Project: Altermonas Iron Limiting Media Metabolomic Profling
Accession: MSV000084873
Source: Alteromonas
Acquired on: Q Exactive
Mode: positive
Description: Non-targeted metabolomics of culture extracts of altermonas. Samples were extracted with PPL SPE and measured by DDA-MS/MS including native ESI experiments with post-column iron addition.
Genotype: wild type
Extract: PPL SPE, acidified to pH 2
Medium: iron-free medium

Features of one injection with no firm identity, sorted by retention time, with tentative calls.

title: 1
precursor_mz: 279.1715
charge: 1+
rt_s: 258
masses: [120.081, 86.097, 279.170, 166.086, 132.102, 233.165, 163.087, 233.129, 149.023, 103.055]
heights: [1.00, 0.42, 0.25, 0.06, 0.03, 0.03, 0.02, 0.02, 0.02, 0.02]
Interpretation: Peaks explained: 166.086 C9H12NO2+, 120.081 C8H10N+, 86.097 C5H12N+. [M+H]+ of C15H22N2O3; a weak lead is H-Phe-Leu-OH, CC(C)CC(NC(=O)C(N)Cc1ccccc1)C(=O)O or something close to it. Class: Carboxylic acids and derivatives.

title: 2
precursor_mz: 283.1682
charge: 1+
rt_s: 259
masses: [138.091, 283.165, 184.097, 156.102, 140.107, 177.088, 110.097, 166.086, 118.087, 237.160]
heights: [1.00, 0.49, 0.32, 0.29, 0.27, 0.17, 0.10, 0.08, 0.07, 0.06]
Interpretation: By mass alone: 118.087 C5H12NO2+, 110.097 C7H12N+. No confident formula. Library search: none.

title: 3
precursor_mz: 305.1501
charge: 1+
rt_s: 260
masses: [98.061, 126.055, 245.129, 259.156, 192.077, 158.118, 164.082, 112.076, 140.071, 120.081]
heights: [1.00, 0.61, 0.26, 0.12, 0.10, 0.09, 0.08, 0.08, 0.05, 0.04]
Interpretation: Precursor loses C2H4O2 to 245.129. Peaks explained: 245.129 C14H17N2O2+, 126.055 C6H8NO2+, 98.061 C5H8NO+. Ion C16H21N2O4+, likely [M+H]+ of C16H20N2O4; structure open. Class: Carboxylic acids and derivatives.
Ranked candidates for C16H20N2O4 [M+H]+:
COC(=O)C(Cc1ccccc1)NC(=O)C1CCCN1C=O, p=0.21
COC(=O)C(Cc1ccccc1)NC(=O)CN1CCCC1=O, p=0.09
not listed, p=0.70

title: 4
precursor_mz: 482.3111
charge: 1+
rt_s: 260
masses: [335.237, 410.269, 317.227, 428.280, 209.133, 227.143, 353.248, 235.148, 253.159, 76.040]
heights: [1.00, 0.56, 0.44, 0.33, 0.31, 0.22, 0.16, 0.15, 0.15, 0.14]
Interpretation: Precursor loses 3 H2O to 428.280. Candidate ion formulas, none certain: C26H44NO7+ 0.79. If C26H44NO7+: peaks explained: 410.269 C26H36NO3+, 335.237 C24H31O+, 317.227 C24H29+. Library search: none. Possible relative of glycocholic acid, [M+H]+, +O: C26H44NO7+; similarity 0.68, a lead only.

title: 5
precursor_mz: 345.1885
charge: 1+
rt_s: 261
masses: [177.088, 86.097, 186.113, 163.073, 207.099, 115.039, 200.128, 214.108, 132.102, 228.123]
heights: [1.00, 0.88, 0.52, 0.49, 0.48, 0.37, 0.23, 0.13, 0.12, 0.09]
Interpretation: By mass alone: 132.102 C6H14NO2+, 115.039 C5H7O3+, 86.097 C5H12N+. Often a marker: 86.097 (leucine or isoleucine immonium); isomers are possible. No confident formula. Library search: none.

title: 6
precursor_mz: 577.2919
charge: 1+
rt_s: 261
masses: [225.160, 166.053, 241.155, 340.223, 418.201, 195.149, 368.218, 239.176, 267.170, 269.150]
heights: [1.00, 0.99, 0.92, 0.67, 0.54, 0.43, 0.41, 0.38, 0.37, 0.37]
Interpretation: No confident formula. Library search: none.

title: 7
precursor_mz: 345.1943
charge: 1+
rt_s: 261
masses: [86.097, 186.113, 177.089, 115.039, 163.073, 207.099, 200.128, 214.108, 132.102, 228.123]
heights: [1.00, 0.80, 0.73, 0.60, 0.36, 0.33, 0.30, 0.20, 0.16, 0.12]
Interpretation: By mass alone: 132.102 C6H14NO2+, 115.039 C5H7O3+, 86.097 C5H12N+. Often a marker: 86.097 (leucine or isoleucine immonium); isomers are possible. No confident formula. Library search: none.

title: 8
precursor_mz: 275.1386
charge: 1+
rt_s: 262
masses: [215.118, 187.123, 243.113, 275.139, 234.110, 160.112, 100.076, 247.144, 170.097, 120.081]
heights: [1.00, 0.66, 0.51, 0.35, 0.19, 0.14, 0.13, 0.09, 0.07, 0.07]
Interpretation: Precursor loses CH4O to 243.113, C2H4O2 to 215.118. Fragments: 215.118 C13H15N2O+, 187.123 C12H15N2+. [M+H]+ of C15H18N2O3; a weak lead is Gallaecimonamide C, COC12CCCN1C(=O)C(Cc1ccccc1)NC2=O or something close to it. Class: Carboxylic acids and derivatives.
Ranked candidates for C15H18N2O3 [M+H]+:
Gallaecimonamide C, COC12CCCN1C(=O)C(Cc1ccccc1)NC2=O, p=0.51
COC(=O)C1CCC2NC(Cc3ccccc3)C(=O)N21, p=0.03
not listed, p=0.46

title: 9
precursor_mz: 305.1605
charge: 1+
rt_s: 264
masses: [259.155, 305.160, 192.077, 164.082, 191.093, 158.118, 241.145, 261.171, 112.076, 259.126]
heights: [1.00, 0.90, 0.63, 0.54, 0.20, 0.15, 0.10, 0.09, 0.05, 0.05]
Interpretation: Precursor loses CH2O2 to 259.155. Peaks explained: 259.155 C14H19N4O+, 241.145 C14H17N4+, 192.077 C9H10N3O2+, 191.093 C9H11N4O+, 164.082 C8H10N3O+, 158.118 C8H16NO2+. Best ion formula, uncertain: C15H21N4O3+.

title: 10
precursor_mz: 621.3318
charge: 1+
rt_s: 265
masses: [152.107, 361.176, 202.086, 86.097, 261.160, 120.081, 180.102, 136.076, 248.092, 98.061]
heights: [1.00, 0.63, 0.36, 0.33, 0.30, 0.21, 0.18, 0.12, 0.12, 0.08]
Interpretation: By mass alone: 136.076 C8H10NO+, 120.081 C8H10N+, 86.097 C5H12N+. Often a marker: 120.081 (phenylalanine immonium), 86.097 (leucine or isoleucine immonium); isomers are possible. No confident formula. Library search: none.

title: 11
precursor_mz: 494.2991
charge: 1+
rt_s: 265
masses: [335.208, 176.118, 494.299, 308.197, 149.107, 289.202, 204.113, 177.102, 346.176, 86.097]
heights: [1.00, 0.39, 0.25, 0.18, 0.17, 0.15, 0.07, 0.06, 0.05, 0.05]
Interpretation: By mass alone: 149.107 C9H13N2+, 86.097 C5H12N+. Candidate ion formulas, none certain: C24H40N5O6+ 0.19. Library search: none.

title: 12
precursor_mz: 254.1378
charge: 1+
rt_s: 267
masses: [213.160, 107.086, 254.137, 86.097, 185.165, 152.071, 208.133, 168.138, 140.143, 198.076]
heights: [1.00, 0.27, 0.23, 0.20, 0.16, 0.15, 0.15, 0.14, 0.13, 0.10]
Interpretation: Precursor loses CH2O2 to 208.133, C4H8 to 198.076, C3H2O3 to 168.138. Best ion formula, uncertain: C11H21NNaO4+. A better scan would help confirm this.

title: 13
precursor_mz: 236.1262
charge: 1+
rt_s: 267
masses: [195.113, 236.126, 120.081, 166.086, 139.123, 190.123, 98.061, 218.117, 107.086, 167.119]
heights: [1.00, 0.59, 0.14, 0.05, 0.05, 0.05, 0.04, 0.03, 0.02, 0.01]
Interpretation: The ion is C11H19NNaO3+. Another ion of the same compound would help confirm this. Some main peaks are unassigned, so the spectrum may be mixed.

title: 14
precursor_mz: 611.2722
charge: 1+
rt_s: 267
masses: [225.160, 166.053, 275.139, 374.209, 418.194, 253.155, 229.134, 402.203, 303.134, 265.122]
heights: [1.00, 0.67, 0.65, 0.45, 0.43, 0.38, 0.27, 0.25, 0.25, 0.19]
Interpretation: No confident formula. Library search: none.

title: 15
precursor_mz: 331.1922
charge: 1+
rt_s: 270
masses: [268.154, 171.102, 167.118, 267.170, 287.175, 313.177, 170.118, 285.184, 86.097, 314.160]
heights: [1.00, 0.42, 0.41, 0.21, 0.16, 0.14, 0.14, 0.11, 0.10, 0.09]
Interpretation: By mass alone: 86.097 C5H12N+. No confident formula. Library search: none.

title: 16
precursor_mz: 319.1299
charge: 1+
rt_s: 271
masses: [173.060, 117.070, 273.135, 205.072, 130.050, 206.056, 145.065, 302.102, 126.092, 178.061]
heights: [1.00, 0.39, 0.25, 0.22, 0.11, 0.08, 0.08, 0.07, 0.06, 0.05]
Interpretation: By mass alone: 130.050 C5H8NO3+, 126.092 C7H12NO+, 117.070 C9H9+. No confident formula. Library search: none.

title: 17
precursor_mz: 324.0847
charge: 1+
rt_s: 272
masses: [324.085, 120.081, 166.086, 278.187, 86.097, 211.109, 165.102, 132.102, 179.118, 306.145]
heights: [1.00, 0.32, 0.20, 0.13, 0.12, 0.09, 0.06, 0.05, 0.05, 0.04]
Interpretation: The ion is C16H15NNaO5+. Another ion of the same compound would help confirm this.

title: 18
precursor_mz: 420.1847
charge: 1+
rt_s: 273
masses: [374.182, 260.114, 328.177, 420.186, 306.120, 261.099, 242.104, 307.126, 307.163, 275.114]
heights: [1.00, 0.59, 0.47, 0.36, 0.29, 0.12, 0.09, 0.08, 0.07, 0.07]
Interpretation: Candidate ion formulas, none certain: C18H30NO10+ 0.32. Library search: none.

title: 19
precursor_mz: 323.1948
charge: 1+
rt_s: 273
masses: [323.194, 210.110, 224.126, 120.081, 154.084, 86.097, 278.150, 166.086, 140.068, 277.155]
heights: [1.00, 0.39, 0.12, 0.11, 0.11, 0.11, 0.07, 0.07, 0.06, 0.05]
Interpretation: Peaks explained: 224.126 C10H19NNaO3+, 210.110 C9H17NNaO3+, 120.081 C8H10N+. Best ion formula, uncertain: C15H28N2NaO4+.

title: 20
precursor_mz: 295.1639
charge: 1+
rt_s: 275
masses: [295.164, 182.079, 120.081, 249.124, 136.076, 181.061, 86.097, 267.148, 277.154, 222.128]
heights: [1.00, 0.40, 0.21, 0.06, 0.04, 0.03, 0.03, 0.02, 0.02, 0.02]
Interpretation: Ion C13H24N2NaO4+, likely [M+Na]+ of C13H24N2O4; structure open. Class: Carboxylic acids and derivatives. A better scan would help confirm this.

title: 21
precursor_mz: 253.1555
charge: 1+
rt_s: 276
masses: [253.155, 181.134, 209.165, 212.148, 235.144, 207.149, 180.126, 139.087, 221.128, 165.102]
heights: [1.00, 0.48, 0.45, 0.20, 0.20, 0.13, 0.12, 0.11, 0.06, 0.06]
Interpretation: Precursor loses H2O to 235.144, CH4O to 221.128, CO2 to 209.165, CH2O2 to 207.149. The ion is C13H21N2O3+. A better scan would help confirm this.

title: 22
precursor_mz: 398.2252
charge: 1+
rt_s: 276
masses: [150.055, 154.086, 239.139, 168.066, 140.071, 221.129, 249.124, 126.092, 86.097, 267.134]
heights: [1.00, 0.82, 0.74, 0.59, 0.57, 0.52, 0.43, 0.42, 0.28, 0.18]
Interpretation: By mass alone: 126.092 C7H12NO+, 86.097 C5H12N+. Often a marker: 86.097 (leucine or isoleucine immonium); isomers are possible. No confident formula. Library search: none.

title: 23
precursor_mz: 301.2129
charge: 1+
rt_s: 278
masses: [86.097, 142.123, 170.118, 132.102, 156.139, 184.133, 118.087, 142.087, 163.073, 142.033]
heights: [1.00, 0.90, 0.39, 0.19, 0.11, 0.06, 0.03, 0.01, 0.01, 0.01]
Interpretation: Fragment formulas: 184.133 C10H18NO2+, 170.118 C9H16NO2+, 156.139 C9H18NO+, 142.123 C8H16NO+, 132.102 C6H14NO2+, 86.097 C5H12N+. [M+H]+ of C15H28N2O4; a weak lead is CCCC(=O)NC(C(=O)NC(C(=O)O)C(C)C)C(C)CC or something close to it. Class: Carboxylic acids and derivatives.
Ranked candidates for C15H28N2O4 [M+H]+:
CCCC(=O)NC(C(=O)NC(C(=O)O)C(C)C)C(C)CC, p=0.19
CCCC(=O)NC(C(=O)NC(C(=O)O)C(C)CC)C(C)C, p=0.04
not listed, p=0.77

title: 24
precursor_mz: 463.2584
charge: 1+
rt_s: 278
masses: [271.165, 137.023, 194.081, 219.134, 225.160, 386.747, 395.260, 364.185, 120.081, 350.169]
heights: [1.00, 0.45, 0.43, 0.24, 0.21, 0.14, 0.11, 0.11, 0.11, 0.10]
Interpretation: By mass alone: 120.081 C8H10N+. Candidate ion formulas, none certain: C28H35N2O4+ 0.14. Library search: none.

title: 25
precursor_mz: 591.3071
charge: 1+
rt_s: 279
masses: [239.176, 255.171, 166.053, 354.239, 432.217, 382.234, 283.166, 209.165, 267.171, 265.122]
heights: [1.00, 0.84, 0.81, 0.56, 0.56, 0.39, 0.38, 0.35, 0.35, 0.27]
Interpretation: Candidate ion formulas, none certain: C34H43N2O7+ 0.11. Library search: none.

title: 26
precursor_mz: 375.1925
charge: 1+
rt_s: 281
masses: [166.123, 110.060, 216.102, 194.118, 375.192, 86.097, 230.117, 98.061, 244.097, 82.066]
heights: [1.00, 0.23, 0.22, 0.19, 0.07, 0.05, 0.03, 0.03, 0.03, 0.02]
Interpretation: Ion C20H27N2O5+, likely [M+H]+ of C20H26N2O5; structure open.

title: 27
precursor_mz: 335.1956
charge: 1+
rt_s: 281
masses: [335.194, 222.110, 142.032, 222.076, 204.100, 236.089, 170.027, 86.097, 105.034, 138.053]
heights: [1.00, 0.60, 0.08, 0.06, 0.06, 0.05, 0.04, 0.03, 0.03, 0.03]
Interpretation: Main product ions: 236.089 C10H15NNaO4+, 222.110 C10H17NNaO3+, 204.100 C10H15NNaO2+, 86.097 C5H12N+. Best ion formula, uncertain: C16H28N2NaO4+.

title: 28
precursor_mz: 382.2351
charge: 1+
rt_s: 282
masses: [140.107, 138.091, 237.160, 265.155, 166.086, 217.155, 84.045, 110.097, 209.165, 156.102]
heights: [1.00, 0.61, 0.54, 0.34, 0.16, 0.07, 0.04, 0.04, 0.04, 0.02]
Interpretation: Candidate ion formulas, none certain: C19H32N3O5+ 0.27. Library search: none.

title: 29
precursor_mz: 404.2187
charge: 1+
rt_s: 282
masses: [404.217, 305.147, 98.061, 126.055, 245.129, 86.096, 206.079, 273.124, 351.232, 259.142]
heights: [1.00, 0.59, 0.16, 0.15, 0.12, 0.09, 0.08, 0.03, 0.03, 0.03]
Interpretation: Best ion formula, uncertain: C21H30N3O5+. Another ion of the same compound would help confirm this.

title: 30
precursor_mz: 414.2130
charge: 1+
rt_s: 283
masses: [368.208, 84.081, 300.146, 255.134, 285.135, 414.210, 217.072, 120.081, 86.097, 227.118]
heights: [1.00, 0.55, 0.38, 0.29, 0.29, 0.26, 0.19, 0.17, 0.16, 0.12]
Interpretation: Precursor loses CH2O2 to 368.208. By mass alone: 120.081 C8H10N+, 86.097 C5H12N+, 84.081 C5H10N+. Often a marker: 120.081 (phenylalanine immonium), 86.097 (leucine or isoleucine immonium), 84.081 (lysine or pipecolate immonium); isomers are possible. No confident formula. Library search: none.
